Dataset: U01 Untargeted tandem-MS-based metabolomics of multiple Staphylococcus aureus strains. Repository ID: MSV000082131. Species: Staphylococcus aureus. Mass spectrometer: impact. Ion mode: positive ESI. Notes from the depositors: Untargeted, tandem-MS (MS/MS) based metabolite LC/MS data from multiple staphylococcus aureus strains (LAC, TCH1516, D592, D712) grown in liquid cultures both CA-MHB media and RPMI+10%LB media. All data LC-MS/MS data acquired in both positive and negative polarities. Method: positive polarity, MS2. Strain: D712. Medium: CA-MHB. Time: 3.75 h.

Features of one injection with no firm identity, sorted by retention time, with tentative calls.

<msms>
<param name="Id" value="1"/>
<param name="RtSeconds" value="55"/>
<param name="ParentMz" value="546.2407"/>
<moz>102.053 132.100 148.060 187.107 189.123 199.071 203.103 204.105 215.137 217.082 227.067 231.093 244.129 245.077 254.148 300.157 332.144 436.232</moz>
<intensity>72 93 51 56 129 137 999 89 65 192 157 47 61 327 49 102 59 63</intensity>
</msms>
Ion formula probably C22H36N5O11+.
Annotated peaks: 332.144 C13H22N3O7+; 300.157 C18H22NO3+; 254.148 C12H20N3O3+; 245.077 C9H13N2O6+; 231.093 C4H15N4O7+; 227.067 C9H11N2O5+; 217.082 C8H13N2O5+; 215.137 C10H19N2O3+; 203.103 C8H15N2O4+; 199.071 C8H11N2O4+; 189.123 C8H17N2O3+; 187.107 C8H15N2O3+

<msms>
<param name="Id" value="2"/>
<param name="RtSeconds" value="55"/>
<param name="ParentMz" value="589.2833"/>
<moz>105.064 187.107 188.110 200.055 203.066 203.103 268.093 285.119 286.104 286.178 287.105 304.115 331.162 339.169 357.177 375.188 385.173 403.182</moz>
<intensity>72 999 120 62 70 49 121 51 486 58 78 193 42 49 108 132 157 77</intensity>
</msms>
Ion formula probably C24H41N6O11+.
Annotated peaks: 286.178 C18H24NO2+; 187.107 C8H15N2O3+

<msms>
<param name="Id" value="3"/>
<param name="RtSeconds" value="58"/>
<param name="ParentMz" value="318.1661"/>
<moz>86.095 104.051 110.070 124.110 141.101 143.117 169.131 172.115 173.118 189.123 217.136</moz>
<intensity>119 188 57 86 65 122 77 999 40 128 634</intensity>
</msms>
The ion is C13H24N3O6+. This scan alone may not settle the call. Much of the strong signal is not assigned to this ion.
